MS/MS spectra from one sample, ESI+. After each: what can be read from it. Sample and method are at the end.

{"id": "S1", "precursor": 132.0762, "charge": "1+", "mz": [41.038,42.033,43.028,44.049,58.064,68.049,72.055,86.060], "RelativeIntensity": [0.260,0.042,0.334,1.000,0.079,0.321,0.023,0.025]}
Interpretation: Small ions: 68.049 C4H6N+, 44.049 C2H6N+. tR 16.4 min.

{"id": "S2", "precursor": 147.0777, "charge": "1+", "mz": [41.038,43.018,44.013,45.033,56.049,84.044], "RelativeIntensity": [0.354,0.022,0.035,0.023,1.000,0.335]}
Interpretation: Peaks explained: 84.044 C4H6NO+, 56.049 C3H6N+, 41.038 C3H5+. [M+H]+ of C5H10N2O3, probably Glutamine, NC(=O)CCC(N)C(=O)O. Likely class: Carboxylic acids and derivatives. (p = 0.88). tR 17.0 min.
Ranked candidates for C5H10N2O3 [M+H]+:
  Glutamine, NC(=O)CCC(N)C(=O)O, p=0.88
  none of these, p=0.12

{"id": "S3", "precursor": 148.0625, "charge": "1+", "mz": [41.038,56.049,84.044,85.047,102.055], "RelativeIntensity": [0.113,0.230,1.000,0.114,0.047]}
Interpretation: Small ions: 84.044 C4H6NO+, 56.049 C3H6N+, 41.038 C3H5+. tR 17.3 min.

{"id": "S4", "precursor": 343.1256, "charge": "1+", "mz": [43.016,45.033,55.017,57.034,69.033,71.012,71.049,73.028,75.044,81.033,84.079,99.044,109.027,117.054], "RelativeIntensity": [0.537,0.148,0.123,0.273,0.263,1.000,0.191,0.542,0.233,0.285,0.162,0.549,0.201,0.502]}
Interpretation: Small ions: 117.054 C5H9O3+, 99.044 C5H7O2+, 81.033 C5H5O+, 73.028 C3H5O2+, 57.034 C3H5O+. tR 17.3 min.

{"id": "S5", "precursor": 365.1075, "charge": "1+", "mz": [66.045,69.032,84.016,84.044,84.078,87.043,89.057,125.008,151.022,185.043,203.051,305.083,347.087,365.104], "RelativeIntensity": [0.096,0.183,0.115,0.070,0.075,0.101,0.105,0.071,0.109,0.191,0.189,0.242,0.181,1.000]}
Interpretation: Losses from the precursor: C2H4O2 to 305.083, C6H10O5 to 203.051, C6H12O6 to 185.043. Best ion formula, uncertain: C12H22NaO11+. tR 18.8 min.

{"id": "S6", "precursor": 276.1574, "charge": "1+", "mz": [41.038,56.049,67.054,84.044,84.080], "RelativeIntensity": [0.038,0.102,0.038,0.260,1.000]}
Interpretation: Assigned ions: 84.080 C5H10N+, 84.044 C4H6NO+. [M+H]+ of C11H21N3O5; a weak lead is lysylglutamic acid, NCCCCC(N)C(=O)NC(CCC(=O)O)C(=O)O or something close to it. Likely class: Carboxylic acids and derivatives. (p = 0.51). tR 19.1 min.
Ranked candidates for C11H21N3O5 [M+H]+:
  lysylglutamic acid, NCCCCC(N)C(=O)NC(CCC(=O)O)C(=O)O, p=0.51
  gamma-Glutamyllysine, NCCCCC(NC(=O)CCC(N)C(=O)O)C(=O)O, p=0.03
  none of these, p=0.46

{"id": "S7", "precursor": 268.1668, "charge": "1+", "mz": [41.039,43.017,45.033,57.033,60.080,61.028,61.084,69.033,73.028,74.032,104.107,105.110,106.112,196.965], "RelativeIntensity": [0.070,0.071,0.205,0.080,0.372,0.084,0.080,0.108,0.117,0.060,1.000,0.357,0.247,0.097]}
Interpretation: Losses from the precursor: C6H10O5 to 106.112. Small ions: 104.107 C5H14NO+, 73.028 C3H5O2+, 69.033 C4H5O+, 60.080 C3H10N+, 45.033 C2H5O+. tR 23.3 min.

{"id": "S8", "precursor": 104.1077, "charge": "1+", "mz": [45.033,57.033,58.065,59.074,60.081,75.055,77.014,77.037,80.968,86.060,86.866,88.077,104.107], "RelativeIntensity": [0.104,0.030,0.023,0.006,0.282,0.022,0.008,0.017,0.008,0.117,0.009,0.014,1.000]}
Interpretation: Losses from the precursor: C3H9N to 45.033. [M]+ of C5H14NO; probably Choline, C[N+](C)(C)CCO or a near isomer. Likely class: Organonitrogen compounds. (p = 0.79). tR 25.6 min.
Ranked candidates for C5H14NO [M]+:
  Choline, C[N+](C)(C)CCO, p=0.43
  none of these, p=0.57

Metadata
Organism or sample type: Mus musculus
Mass spectrometer: Agilent 6545 series quadrupole
Time: day 6
Material: feces
Strain: C57BL/6
Mouse group: C
Title: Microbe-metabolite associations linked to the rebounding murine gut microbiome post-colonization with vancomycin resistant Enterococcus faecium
